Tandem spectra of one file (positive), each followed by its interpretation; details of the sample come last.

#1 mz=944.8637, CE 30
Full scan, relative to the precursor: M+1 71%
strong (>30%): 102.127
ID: Ion formula probably C60H114NO6+. RT 1255 s.

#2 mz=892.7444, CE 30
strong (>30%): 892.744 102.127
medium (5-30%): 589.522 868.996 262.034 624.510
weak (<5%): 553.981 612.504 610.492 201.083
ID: The ion is C56H100NaO6+. The selected precursor is its M+1 isotope peak. The spectrum may be mixed. RT 1255 s.

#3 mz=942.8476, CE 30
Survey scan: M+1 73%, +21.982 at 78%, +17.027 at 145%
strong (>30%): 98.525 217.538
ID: Ion formula probably C60H112NO6+. A better scan would help confirm this. RT 1255 s.

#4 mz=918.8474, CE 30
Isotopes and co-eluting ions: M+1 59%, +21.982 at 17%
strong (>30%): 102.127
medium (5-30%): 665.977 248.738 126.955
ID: Ion formula probably C58H112NO6+. Likely class: Glycerolipids. RT 1258 s.

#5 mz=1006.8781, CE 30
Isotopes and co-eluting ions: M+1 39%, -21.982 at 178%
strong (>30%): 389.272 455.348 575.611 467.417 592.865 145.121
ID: Ion formula probably C65H116NO6+. A better scan would help confirm this. RT 1255 s.

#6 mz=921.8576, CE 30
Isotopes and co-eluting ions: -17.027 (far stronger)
strong (>30%): 102.128 [C6H16N+]
medium (5-30%): 103.131 603.531 [C34H71N2O6+] 479.350 516.474 365.103
ID: Ion formula probably C57H113N2O6+. Another ion of the same compound would help confirm this. RT 1254 s.

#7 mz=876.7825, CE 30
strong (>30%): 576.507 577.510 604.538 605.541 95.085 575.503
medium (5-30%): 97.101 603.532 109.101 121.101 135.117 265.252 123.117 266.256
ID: Low-mass fragments fit 135.117 C10H15+, 123.117 C9H15+, 121.101 C9H13+, 109.101 C8H13+, 97.101 C7H13+, 95.085 C7H11+. RT 1255 s.

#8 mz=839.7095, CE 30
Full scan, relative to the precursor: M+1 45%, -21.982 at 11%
strong (>30%): 839.710 [precursor]
medium (5-30%): 571.467 549.487 [C35H65O4+] 95.085 [C7H11+]
weak (<5%): 553.500 597.484 [C37H66NaO4+] 550.496 102.060 109.101 [C8H13+] 554.496
ID: The ion is C52H96NaO6+. RT 1255 s.

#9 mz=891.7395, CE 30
strong (>30%): 891.739 [precursor]
medium (5-30%): 623.498 [C39H68NaO4+] 609.486 611.502 99.083
weak (<5%): 95.085 [C7H11+] 587.498 109.101 [C8H13+] 338.848 508.701 200.908 512.118
ID: Ion formula probably C56H100NaO6+. The spectrum may be mixed. RT 1255 s.

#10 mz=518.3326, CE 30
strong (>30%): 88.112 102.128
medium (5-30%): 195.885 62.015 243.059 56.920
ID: Tentative formulas, best first: C26H48NO9+, score 0.50. Under C26H48NO9+: main product ions: 102.128 C6H16N+, 88.112 C5H14N+. RT 1258 s.

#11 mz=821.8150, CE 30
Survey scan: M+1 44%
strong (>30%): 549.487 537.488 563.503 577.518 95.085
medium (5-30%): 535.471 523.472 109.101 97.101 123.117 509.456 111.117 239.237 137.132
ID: Low-mass fragments fit 137.132 C10H17+, 123.117 C9H15+, 111.117 C8H15+, 109.101 C8H13+, 97.101 C7H13+, 95.085 C7H11+. RT 1257 s.

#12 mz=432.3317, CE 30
strong (>30%): 88.112 [C5H14N+]
medium (5-30%): 102.128 [C6H16N+] 119.086 [C9H11+] 159.065 [C7H11O4+] 355.283 [C21H39O4+ (C2H7NO2 lost)] 217.791 253.123 69.966
ID: Ion formula probably C23H46NO6+. Another ion of the same compound would help confirm this. The spectrum may be mixed. RT 1254 s.

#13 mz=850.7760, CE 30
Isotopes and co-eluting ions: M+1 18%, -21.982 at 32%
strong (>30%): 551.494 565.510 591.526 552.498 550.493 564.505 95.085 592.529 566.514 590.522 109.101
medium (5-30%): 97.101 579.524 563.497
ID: The ion is C53H102NO6+. The selected precursor is its M+2 isotope peak. RT 1257 s.

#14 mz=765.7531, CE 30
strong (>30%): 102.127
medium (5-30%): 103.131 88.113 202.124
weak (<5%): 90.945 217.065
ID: Ion formula probably C49H98NO4+. The selected precursor is its M+1 isotope peak. The spectrum may be mixed. RT 1257 s.

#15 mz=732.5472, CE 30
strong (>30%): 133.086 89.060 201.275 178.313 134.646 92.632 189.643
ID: C36H78NO13+; most likely C36H74O13 as [M+NH4]+. No structure assigned. Some main peaks are unassigned, so the spectrum may be mixed. RT 1256 s.

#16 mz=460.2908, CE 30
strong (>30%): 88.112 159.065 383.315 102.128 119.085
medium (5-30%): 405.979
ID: Low-mass fragments fit 159.065 C7H11O4+, 119.085 C9H11+, 102.128 C6H16N+, 88.112 C5H14N+. The spectrum may be mixed. RT 1254 s.

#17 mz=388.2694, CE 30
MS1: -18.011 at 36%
strong (>30%): 88.112 [C5H14N+] 102.128 [C6H16N+]
medium (5-30%): 194.876 64.393 57.169 122.790
ID: Ion formula probably C20H38NO6+. Another ion of the same compound would help confirm this. RT 1256 s.

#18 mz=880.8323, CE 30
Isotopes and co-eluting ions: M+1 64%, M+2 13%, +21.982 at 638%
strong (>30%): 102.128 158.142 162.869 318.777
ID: Ion formula probably C55H110NO6+. RT 1257 s.

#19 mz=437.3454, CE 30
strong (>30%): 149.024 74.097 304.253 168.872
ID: The ion is C26H46NO4+. The selected precursor is its M+1 isotope peak. RT 1255 s.

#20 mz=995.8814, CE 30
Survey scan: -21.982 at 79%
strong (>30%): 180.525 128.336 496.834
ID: Ion formula probably C64H116NO6+. The selected precursor is its M+1 isotope peak. RT 1257 s.

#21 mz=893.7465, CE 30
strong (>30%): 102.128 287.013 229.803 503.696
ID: Ion formula probably C56H100NaO6+. The selected precursor is its M+2 isotope peak. RT 1258 s.

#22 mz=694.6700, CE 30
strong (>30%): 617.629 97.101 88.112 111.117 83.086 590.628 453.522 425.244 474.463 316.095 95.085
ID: Ion formula probably C44H88NO4+. A better scan would help confirm this. RT 1256 s.

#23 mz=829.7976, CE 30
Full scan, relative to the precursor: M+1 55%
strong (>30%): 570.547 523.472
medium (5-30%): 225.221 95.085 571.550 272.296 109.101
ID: Low-mass fragments fit 109.101 C8H13+, 95.085 C7H11+. RT 1257 s.

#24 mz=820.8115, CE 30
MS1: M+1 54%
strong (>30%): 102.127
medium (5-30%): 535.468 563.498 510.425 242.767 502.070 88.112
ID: Low-mass fragments fit 102.127 C6H16N+, 88.112 C5H14N+. RT 1257 s.

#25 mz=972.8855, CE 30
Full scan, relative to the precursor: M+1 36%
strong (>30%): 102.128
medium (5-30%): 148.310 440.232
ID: Ion formula probably C62H116NO6+. The selected precursor is its M+2 isotope peak. RT 1255 s.

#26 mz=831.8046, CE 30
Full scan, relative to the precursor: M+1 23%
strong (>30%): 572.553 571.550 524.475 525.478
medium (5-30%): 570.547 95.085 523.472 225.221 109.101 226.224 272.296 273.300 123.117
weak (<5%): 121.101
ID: Low-mass fragments fit 123.117 C9H15+, 109.101 C8H13+, 95.085 C7H11+. RT 1258 s.

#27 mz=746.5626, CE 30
strong (>30%): 89.059 [C4H9O2+] 133.086 [C6H13O3+]
medium (5-30%): 136.681 241.025
ID: C37H80NO13+; most likely C37H76O13 as [M+NH4]+. No structure assigned. RT 1257 s.
Ranked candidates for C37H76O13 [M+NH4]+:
0.18 CCCCCCCCCCCCCOCCOCCOCCOCCOCCOCCOCCOCCOCCOCCOCCOCCO
0.82 other

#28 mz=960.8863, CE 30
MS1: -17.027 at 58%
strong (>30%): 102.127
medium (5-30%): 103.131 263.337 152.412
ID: Ion formula probably C61H116NO6+. The selected precursor is its M+2 isotope peak. RT 1257 s.

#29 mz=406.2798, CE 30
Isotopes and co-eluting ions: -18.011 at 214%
strong (>30%): 88.112 [C5H14N+] 102.128 [C6H16N+]
medium (5-30%): 81.261 291.061 92.827 227.529
ID: Ion formula probably C20H40NO7+. A better scan would help confirm this. RT 1257 s.

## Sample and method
Species: Caenorhabditis elegans
MS platform: Thermo Orbitrap ID-X Tribrid
This injection: medium: NGM plates with OP50, 51 mM NaCl; genotype: osm-8(dr170) mutant; time: day 1 adult; method: positive mode lipidomics, C18; material: whole worms (day 1 adults); chromatography: Reversed phase; Thermo Accucore Vanquish C18+ UHPLC (100 x 2.1mm, 1.5um)
Dataset: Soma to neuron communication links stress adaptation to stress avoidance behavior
